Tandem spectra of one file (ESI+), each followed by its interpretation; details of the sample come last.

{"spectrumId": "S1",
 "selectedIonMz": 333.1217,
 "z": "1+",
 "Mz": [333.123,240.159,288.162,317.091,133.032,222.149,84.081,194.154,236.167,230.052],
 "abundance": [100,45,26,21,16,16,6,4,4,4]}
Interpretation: Ion formula probably C20H17N2O3+. This scan alone may not settle the call. Eluted at 176 s.

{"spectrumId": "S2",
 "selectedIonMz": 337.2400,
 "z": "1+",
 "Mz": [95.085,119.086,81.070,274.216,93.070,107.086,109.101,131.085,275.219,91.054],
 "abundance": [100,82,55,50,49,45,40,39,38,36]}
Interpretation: Small ions: 131.085 C10H11+, 119.086 C9H11+, 109.101 C8H13+, 107.086 C8H11+, 95.085 C7H11+, 93.070 C7H9+, 91.054 C7H7+, 81.070 C6H9+. Commonly read as 91.054 (benzyl or tropylium), though other structures fit. Eluted at 242 s.

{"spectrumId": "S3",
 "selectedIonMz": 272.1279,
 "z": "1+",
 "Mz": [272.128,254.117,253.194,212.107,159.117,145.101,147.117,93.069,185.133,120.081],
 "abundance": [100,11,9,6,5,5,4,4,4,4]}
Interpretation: Tentatively CN1CC23c4c5cccc4OC2C(=O)CCC3(O)C1C5 or a related isomer (C16H17NO3, [M+H]+). Confidence 0.51. Eluted at 269 s.
Assigned peaks: 93.069 C7H9+; 120.081 C8H10N+; 145.101 C11H13+; 147.117 C11H15+; 159.117 C12H15+; 185.133 C14H17+; 212.107 C14H14NO+; 254.117 C16H16NO2+; 272.128 C16H18NO3+ precursor
Structure candidates for C16H17NO3 [M+H]+, most likely first: 0.30 Normorphine, Oc1ccc2c3c1OC1C(O)C=CC4C(C2)NCCC341; 0.18 CN1CC23c4c5cccc4OC2C(=O)CCC3(O)C1C5; 0.05 Crinine, OC1C=CC23CCN(Cc4cc5c(cc42)OCO5)C3C1; 0.03 O=C1CCC2(O)C3Cc4cccc5c4C2(CCN3)C1O5 (in silico); 0.44 other

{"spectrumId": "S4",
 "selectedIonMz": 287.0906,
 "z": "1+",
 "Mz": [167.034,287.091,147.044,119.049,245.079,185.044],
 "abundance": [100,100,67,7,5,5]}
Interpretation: Tentatively Sakuranetin, COc1cc(O)c2c(c1)OC(c1ccc(O)cc1)CC2=O (C16H14O5, [M+H]+). Confidence 0.58. Eluted at 301 s.
Assigned peaks: 119.049 C8H7O+; 147.044 C9H7O2+; 167.034 C8H7O4+; 185.044 C8H9O5+; 287.091 C16H15O5+ precursor
Structure candidates for C16H14O5 [M+H]+, most likely first: 0.58 Sakuranetin, COc1cc(O)c2c(c1)OC(c1ccc(O)cc1)CC2=O; 0.42 other

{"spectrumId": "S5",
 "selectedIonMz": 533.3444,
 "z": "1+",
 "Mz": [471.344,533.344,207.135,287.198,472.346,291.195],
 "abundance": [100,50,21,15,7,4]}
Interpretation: Ion formula probably C29H50NaO7+. Confidence 0.65. Eluted at 324 s.
Assigned peaks: 207.135 C11H20NaO2+; 287.198 C17H28NaO2+; 291.195 C18H27O3+; 471.344 C28H48NaO4+; 533.344 C29H50NaO7+ precursor
Structure candidates for C29H50O7 [M+Na]+, most likely first: 0.21 CC(C)C(C)CCC(C)C1CC(O)C2C3CC(O)C4(O)CC(O)CCC4(C)C3C(OC(=O)O)CC12C; 0.79 other

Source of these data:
Organism or sample type: Mus musculus
MS platform: Q Exactive
This injection: sleep: ad libitum; latitude and longitude as deposited: 42.06 N, 87.67 W; strain: C57BL/6N; treatment: MV; extract: methanol-water (1:1); method: C18 reverse phase, positive mode, Q Exactive; material: stool; time: surgery
Project: ONR Primary - Stool
